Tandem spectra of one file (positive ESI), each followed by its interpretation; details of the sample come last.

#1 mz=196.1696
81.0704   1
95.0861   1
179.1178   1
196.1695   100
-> Composition C12H22NO+; not identified further. This scan alone may not settle the call. RT = 2.0 min.
Assigned peaks: 81.0704: C6H9+; 95.0861: C7H11+; 196.1695: precursor

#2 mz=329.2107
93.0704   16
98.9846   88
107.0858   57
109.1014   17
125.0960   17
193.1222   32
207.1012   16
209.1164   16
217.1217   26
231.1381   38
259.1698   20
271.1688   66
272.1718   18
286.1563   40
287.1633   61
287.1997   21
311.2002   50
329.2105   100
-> Ion C21H29O3+, likely [M+H]+ of C21H28O3; structure open. Likely class: Benzopyrans. RT = 2.0 min.
Chance of each structure for C21H28O3 [M+H]+: CCCCCc1cc(O)c2c(c1)OC(C)(C)C1=C2C(=O)C(C)CC1: 0.08; CCCCCc1cc(O)c2c(c1)OC(C)(C)C1=C2CC(C)CC1=O: 0.08; not listed: 0.84
Assigned peaks: 93.0704: C7H9+; 107.0858: C8H11+; 109.1014: C8H13+; 125.0960: C8H13O+; 193.1222: C12H17O2+; 207.1012: C12H15O3+; 209.1164: C12H17O3+; 217.1217: C14H17O2+; 231.1381: C15H19O2+ (loss of C6H10O); 259.1698: C17H23O2+ (loss of C4H6O); 271.1688: C18H23O2+ (loss of C3H6O); 286.1563: C18H22O3+•; 287.1633: C18H23O3+ (loss of C3H6); 287.1997: C19H27O2+ (loss of C2H2O); 311.2002: C21H27O2+ (loss of H2O); 329.2105: precursor

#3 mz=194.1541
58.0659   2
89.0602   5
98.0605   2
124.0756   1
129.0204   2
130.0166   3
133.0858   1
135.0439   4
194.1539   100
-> Tentative composition C12H20NO+. This spectrum alone may not be enough to confirm it. RT = 2.0 min

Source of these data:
Organism listed for the study: Water
Material: drinking water passive sampler extract
Method: in-house method, reversed-phase LC-HRMS
